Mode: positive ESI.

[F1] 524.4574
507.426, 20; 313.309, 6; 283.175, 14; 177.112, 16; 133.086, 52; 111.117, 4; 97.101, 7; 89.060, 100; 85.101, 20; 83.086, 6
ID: Fragments with one fitting formula: 133.086 C6H13O3+, 97.101 C7H13+, 89.060 C4H9O2+, 85.101 C6H13+, 83.086 C6H11+. Often a marker: 133.086 (polyethylene glycol unit), 89.060 (polyethylene glycol unit); isomers are possible. Elutes at 357 s.

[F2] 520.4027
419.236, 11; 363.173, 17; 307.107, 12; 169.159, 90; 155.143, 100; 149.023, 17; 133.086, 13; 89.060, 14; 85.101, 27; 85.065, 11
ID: Fragments with one fitting formula: 169.159 C11H21O+, 155.143 C10H19O+, 89.060 C4H9O2+, 85.101 C6H13+, 85.065 C5H9O+. Elutes at 357 s.

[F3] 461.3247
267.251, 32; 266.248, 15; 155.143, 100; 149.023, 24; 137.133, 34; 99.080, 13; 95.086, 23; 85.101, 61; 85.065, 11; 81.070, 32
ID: Tentative composition C28H45O5+. This scan alone may not settle the call. (p = 0.65). Elutes at 357 s.
Peaks:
  81.070 C6H9+
  85.065 C5H9O+
  85.101 C6H13+
  95.086 C7H11+
  99.080 C6H11O+
  137.133 C10H17+
  149.023 C8H5O3+
  155.143 C10H19O+

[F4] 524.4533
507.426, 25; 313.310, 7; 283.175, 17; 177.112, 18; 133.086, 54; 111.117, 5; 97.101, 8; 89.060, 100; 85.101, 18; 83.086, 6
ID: Tentatively CCCCCCCCCCCCCCCCOCCOCCOCCOCCOCCOCCO or a related isomer (C28H58O7, [M+NH4]+). (p = 0.57). Elutes at 359 s.
Candidates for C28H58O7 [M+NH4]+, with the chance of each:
  CCCCCCCCCCCCCCCCOCCOCCOCCOCCOCCOCCO (57%)
  none of these (43%)
Peaks:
  83.086 C6H11+
  85.101 C6H13+
  97.101 C7H13+
  111.117 C8H15+
  283.175 C12H27O7+
  507.426 C28H59O7+ (loss of NH3)

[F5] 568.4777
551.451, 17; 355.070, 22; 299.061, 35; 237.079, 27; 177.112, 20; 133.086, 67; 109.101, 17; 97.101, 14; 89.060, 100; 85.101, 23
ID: Tentative composition C30H66NO8+. (p = 0.60). Elutes at 359 s.
Candidates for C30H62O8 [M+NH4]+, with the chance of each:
  CCCCCCCCCCCCCCCCOCCOCCOCCOCCOCCOCCOCCO (30%)
  none of these (70%)
Peaks:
  85.101 C6H13+
  97.101 C7H13+
  109.101 C8H13+
  551.451 C30H63O8+ (loss of NH3)

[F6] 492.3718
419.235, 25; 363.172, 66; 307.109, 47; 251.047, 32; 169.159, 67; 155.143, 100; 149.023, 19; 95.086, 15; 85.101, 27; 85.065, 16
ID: Fragments with one fitting formula: 169.159 C11H21O+, 155.143 C10H19O+, 95.086 C7H11+, 85.101 C6H13+, 85.065 C5H9O+. Elutes at 359 s.

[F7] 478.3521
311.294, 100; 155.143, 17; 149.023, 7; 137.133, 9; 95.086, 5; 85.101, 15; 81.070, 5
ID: Candidate ion formulas, none certain: C28H48NO5+ 0.90. The first would be C28H47NO5 as [M+H]+. If C28H48NO5+: main product ions: 311.294 C20H39O2+, 155.143 C10H19O+, 149.023 C8H5O3+, 137.133 C10H17+, 95.086 C7H11+, 85.101 C6H13+, 81.070 C6H9+. Elutes at 361 s.

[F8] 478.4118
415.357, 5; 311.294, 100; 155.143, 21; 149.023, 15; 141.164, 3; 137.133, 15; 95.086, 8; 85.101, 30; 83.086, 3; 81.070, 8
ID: Tentative composition C26H56NO6+. Some main peaks are unassigned, so the spectrum may be mixed. Elutes at 362 s.

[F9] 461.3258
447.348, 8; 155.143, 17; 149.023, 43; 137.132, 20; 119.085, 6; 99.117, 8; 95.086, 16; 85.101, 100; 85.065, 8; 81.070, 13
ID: Candidate ion formulas, none certain: C28H45O5+ 0.69. If C28H45O5+: fragments: 155.143 C10H19O+, 149.023 C8H5O3+, 137.132 C10H17+, 119.085 C9H11+, 99.117 C7H15+, 95.086 C7H11+, 85.101 C6H13+, 85.065 C5H9O+, 81.070 C6H9+. Elutes at 363 s.

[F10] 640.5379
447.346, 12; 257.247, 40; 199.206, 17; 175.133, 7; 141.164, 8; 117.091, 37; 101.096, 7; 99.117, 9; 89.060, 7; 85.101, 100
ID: Likely formula C34H70O9 ([M+NH4]+, ion C34H74NO9+). Likely class: Organooxygen compounds. (p = 0.89). Elutes at 366 s.
Candidates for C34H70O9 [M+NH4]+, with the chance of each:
  CCCCCCCCCCOCC(C)OCC(C)OCC(C)OCC(C)OCC(C)OCC(C)OCC(C)OCC(C)O (in silico) (19%)
  none of these (81%)
Peaks:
  85.101 C6H13+
  99.117 C7H15+
  101.096 C6H13O+
  117.091 C6H13O2+
  141.164 C10H21+
  175.133 C9H19O3+
  199.206 C13H27O+
  257.247 C16H33O2+

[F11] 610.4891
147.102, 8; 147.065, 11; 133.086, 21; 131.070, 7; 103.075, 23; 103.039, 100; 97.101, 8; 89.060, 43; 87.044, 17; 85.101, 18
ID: Tentatively CCCCCCCCCCCCCCCCCCOCCOCCOCCOCCOCCOCCOCC(=O)O or a related isomer (C32H64O9, [M+NH4]+). Likely class: Carboxylic acids and derivatives. (p = 0.66). Elutes at 368 s.
Candidates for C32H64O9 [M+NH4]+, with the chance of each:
  CCCCCCCCCCCCCCCCCCOCCOCCOCCOCCOCCOCCOCC(=O)O (66%)
  none of these (34%)
Peaks:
  85.101 C6H13+
  87.044 C4H7O2+
  97.101 C7H13+
  103.039 C4H7O3+
  103.075 C5H11O2+
  131.070 C6H11O3+
  147.065 C6H11O4+
  147.102 C7H15O3+

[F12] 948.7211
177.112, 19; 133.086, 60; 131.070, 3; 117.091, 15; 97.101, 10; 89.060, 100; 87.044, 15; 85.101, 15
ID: Likely formula C48H98O16 ([M+NH4]+, ion C48H102NO16+). (p = 0.89). Elutes at 373 s.
Candidates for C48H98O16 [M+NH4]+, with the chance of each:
  CCCCCCCCCCCCCCCCCCOCCOCCOCCOCCOCCOCCOCCOCCOCCOCCOCCOCCOCCOCCOCCO (48%)
  none of these (52%)
Peaks:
  85.101 C6H13+
  87.044 C4H7O2+
  89.060 C4H9O2+
  97.101 C7H13+
  117.091 C6H13O2+
  133.086 C6H13O3+
  177.112 C8H17O4+

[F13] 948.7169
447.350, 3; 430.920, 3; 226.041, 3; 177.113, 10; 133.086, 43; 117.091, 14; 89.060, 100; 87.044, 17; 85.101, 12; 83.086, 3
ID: Likely formula C48H98O16 ([M+NH4]+, ion C48H102NO16+). (p = 0.88). Elutes at 373 s.
Candidates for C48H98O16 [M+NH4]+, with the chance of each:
  CCCCCCCCCCCCCCCCCCOCCOCCOCCOCCOCCOCCOCCOCCOCCOCCOCCOCCOCCOCCOCCO (48%)
  none of these (52%)
Peaks:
  85.101 C6H13+
  87.044 C4H7O2+
  89.060 C4H9O2+
  117.091 C6H13O2+
  133.086 C6H13O3+
  177.113 C8H17O4+

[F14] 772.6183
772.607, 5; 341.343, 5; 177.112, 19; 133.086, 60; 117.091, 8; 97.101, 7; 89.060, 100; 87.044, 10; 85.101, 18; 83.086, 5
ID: Tentatively CCCCCCCCCCCCCCCCCCOCCOCCOCCOCCOCCOCCOCCOCCOCCOCCOCCO or a related isomer (C40H82O12, [M+NH4]+). Likely class: Organooxygen compounds. (p = 0.52). Elutes at 375 s.
Candidates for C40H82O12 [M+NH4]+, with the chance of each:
  CCCCCCCCCCCCCCCCCCOCCOCCOCCOCCOCCOCCOCCOCCOCCOCCOCCO (52%)
  none of these (48%)
Peaks:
  83.086 C6H11+
  85.101 C6H13+
  87.044 C4H7O2+
  89.060 C4H9O2+
  97.101 C7H13+
  117.091 C6H13O2+
  133.086 C6H13O3+
  177.112 C8H17O4+
  341.343 C22H45O2+
  772.607 C40H86NO12+ precursor

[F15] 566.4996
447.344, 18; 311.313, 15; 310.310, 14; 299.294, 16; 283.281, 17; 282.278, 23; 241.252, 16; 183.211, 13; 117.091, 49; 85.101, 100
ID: Likely formula C31H64O7 ([M+NH4]+, ion C31H68NO7+). (p = 0.85). Elutes at 383 s.
Peaks:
  85.101 C6H13+
  117.091 C6H13O2+
  183.211 C13H27+
  241.252 C16H33O+
  299.294 C19H39O2+
  310.310 C20H40NO+

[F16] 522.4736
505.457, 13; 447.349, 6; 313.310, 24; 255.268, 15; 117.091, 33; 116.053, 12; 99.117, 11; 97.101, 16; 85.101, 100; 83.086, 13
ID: Likely formula C29H60O6 ([M+NH4]+, ion C29H64NO6+). (p = 0.77). Elutes at 385 s.
Candidates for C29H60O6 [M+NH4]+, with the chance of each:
  CCCCCCCCCCCCCCOCC(C)OCC(C)OCC(C)OCC(C)OCC(C)O (in silico) (18%)
  none of these (82%)
Peaks:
  83.086 C6H11+
  85.101 C6H13+
  97.101 C7H13+
  99.117 C7H15+
  117.091 C6H13O2+
  255.268 C17H35O+

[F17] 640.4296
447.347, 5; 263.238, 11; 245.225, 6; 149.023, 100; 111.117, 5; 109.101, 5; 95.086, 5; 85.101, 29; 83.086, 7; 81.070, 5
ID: Fragments with one fitting formula: 111.117 C8H15+, 85.101 C6H13+, 83.086 C6H11+. Elutes at 390 s.

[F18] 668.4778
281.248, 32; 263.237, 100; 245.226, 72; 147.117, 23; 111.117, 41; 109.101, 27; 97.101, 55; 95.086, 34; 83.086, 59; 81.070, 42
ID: Fragments with one fitting formula: 147.117 C11H15+, 111.117 C8H15+, 109.101 C8H13+, 97.101 C7H13+, 95.086 C7H11+, 83.086 C6H11+, 81.070 C6H9+. Elutes at 393 s.

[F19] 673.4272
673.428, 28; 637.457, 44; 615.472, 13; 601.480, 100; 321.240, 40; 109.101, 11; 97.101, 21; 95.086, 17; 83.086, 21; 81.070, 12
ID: Fragments with one fitting formula: 109.101 C8H13+, 97.101 C7H13+, 95.086 C7H11+, 83.086 C6H11+, 81.070 C6H9+. Elutes at 393 s.

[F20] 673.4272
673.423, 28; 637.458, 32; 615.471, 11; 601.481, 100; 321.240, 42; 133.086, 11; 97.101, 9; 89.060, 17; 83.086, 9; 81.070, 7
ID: Fragments with one fitting formula: 133.086 C6H13O3+, 97.101 C7H13+, 89.060 C4H9O2+, 83.086 C6H11+, 81.070 C6H9+. Often a marker: 89.060 (polyethylene glycol unit); isomers are possible. Elutes at 398 s.

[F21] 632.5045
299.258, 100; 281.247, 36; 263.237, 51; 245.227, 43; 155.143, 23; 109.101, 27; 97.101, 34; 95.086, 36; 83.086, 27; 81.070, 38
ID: Candidate ion formulas, none certain: C42H66NO3+ 0.74. If C42H66NO3+: peaks explained: 299.258 C18H35O3+, 281.247 C18H33O2+, 263.237 C18H31O+, 245.227 C18H29+, 155.143 C10H19O+, 109.101 C8H13+, 97.101 C7H13+, 95.086 C7H11+, 83.086 C6H11+, 81.070 C6H9+. Elutes at 403 s.

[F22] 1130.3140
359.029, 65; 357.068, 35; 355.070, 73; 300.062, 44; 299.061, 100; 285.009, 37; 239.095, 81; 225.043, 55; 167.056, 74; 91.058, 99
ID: Likely siloxane background ion. (p = 0.95). Elutes at 403 s.

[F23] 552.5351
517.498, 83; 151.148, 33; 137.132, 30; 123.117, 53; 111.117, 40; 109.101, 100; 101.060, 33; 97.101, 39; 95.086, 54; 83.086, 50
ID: Tentative composition C35H70NO3+. (p = 0.61). Elutes at 405 s.
Peaks:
  83.086 C6H11+
  95.086 C7H11+
  97.101 C7H13+
  101.060 C5H9O2+
  109.101 C8H13+
  111.117 C8H15+
  123.117 C9H15+
  137.132 C10H17+
  151.148 C11H19+
  517.498 C35H65O2+ (loss of H2O + NH3)

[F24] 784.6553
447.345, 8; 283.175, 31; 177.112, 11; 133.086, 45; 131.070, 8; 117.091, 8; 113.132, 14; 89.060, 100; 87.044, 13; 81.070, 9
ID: Likely formula C42H86O11 ([M+NH4]+, ion C42H90NO11+). This scan alone may not settle the call. (p = 0.72). Elutes at 406 s.
Peaks:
  81.070 C6H9+
  87.044 C4H7O2+
  113.132 C8H17+
  117.091 C6H13O2+
  131.070 C6H11O3+
  283.175 C12H27O7+

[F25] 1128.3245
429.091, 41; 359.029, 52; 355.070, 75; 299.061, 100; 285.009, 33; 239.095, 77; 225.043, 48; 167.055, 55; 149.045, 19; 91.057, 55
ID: Likely siloxane background ion. (p = 0.95). Elutes at 407 s.

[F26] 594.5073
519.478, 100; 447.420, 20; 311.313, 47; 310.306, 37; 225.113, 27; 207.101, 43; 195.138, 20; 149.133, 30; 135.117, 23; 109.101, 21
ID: Fragments with one fitting formula: 149.133 C11H17+, 135.117 C10H15+, 109.101 C8H13+. Elutes at 408 s.

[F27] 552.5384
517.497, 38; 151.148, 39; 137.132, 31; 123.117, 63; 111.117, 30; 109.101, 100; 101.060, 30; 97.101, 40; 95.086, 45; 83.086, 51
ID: Tentative composition C35H70NO3+. (p = 0.61). Elutes at 408 s.
Peaks:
  83.086 C6H11+
  95.086 C7H11+
  97.101 C7H13+
  101.060 C5H9O2+
  109.101 C8H13+
  111.117 C8H15+
  123.117 C9H15+
  137.132 C10H17+
  151.148 C11H19+
  517.497 C35H65O2+ (loss of H2O + NH3)

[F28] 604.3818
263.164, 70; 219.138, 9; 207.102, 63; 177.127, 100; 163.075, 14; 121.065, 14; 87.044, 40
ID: Likely Cc1cc(CCC(=O)OCCOCCOCCOC(=O)CCc2cc(C)c(O)c(C(C)(C)C)c2)cc(C(C)(C)C)c1O (C34H50O8, [M+NH4]+). (p = 0.85). Elutes at 409 s.
Candidates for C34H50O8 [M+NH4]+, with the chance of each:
  Cc1cc(CCC(=O)OCCOCCOCCOC(=O)CCc2cc(C)c(O)c(C(C)(C)C)c2)cc(C(C)(C)C)c1O (85%)
  none of these (15%)
Peaks:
  87.044 C4H7O2+
  121.065 C8H9O+
  163.075 C10H11O2+
  177.127 C12H17O+ (piece *Cc1cc(C)c(O)c(C(C)(C)C)c1)
  207.102 C12H15O3+
  219.138 C14H19O2+ (piece *C(=O)CCc1cc(C)c(O)c(C(C)(C)C)c1)
  263.164 C16H23O3+ (piece *CCOC(=O)CCc1cc(C)c(O)c(C(C)(C)C)c1)

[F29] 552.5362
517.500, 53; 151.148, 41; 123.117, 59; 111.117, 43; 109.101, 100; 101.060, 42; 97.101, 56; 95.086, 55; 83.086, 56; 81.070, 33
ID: Tentative composition C35H70NO3+. (p = 0.61). Elutes at 409 s.
Peaks:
  81.070 C6H9+
  83.086 C6H11+
  95.086 C7H11+
  97.101 C7H13+
  101.060 C5H9O2+
  109.101 C8H13+
  111.117 C8H15+
  123.117 C9H15+
  151.148 C11H19+
  517.500 C35H65O2+ (loss of H2O + NH3)

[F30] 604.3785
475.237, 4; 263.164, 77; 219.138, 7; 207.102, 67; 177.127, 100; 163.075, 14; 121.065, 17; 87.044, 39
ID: Fragments with one fitting formula: 121.065 C8H9O+, 87.044 C4H7O2+. Elutes at 409 s.

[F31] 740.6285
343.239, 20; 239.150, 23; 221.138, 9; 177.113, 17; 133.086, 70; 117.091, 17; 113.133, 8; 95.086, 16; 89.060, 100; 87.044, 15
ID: Fragments with one fitting formula: 133.086 C6H13O3+, 117.091 C6H13O2+, 113.133 C8H17+, 95.086 C7H11+, 89.060 C4H9O2+, 87.044 C4H7O2+. Often a marker: 133.086 (polyethylene glycol unit), 89.060 (polyethylene glycol unit); isomers are possible. Elutes at 410 s.

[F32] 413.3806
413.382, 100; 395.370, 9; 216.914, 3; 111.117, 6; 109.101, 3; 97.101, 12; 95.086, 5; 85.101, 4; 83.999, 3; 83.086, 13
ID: Tentative composition C26H53OS+. (p = 0.84). Elutes at 410 s.
Peaks:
  83.086 C6H11+
  85.101 C6H13+
  95.086 C7H11+
  97.101 C7H13+
  109.101 C8H13+
  111.117 C8H15+
  395.370 C26H51S+ (loss of H2O)
  413.382 C26H53OS+ precursor

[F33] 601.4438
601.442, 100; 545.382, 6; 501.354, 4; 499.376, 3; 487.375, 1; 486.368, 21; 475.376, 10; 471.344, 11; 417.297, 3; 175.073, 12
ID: Tentative composition C35H62NaO6+. (p = 0.60). Elutes at 410 s.
Peaks:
  175.073 C9H12NaO2+
  417.297 C24H42NaO4+
  471.344 C28H48NaO4+
  486.368 C29H51NaO4+•
  487.375 C29H52NaO4+
  501.354 C29H50NaO5+
  545.382 C31H54NaO6+ (loss of C4H8)
  601.442 C35H62NaO6+ precursor

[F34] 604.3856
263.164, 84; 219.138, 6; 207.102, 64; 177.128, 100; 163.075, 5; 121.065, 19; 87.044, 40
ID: Likely Cc1cc(CCC(=O)OCCOCCOCCOC(=O)CCc2cc(C)c(O)c(C(C)(C)C)c2)cc(C(C)(C)C)c1O (C34H50O8, [M+NH4]+). Likely class: Benzene and substituted derivatives. (p = 0.85). Elutes at 411 s.
Candidates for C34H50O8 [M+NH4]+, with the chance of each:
  Cc1cc(CCC(=O)OCCOCCOCCOC(=O)CCc2cc(C)c(O)c(C(C)(C)C)c2)cc(C(C)(C)C)c1O (85%)
  none of these (15%)
Peaks:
  87.044 C4H7O2+
  121.065 C8H9O+
  163.075 C10H11O2+
  177.128 C12H17O+ (piece *Cc1cc(C)c(O)c(C(C)(C)C)c1)
  207.102 C12H15O3+
  219.138 C14H19O2+ (piece *C(=O)CCc1cc(C)c(O)c(C(C)(C)C)c1)
  263.164 C16H23O3+ (piece *CCOC(=O)CCc1cc(C)c(O)c(C(C)(C)C)c1)

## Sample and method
Sample origin: Amycolatopsis
Mass spectrometer: Q-Exactive
Preparation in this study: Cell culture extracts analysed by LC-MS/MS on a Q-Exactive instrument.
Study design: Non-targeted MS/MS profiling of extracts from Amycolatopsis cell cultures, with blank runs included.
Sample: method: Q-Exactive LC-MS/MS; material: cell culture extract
Data set: Amycolatopsis Extracts
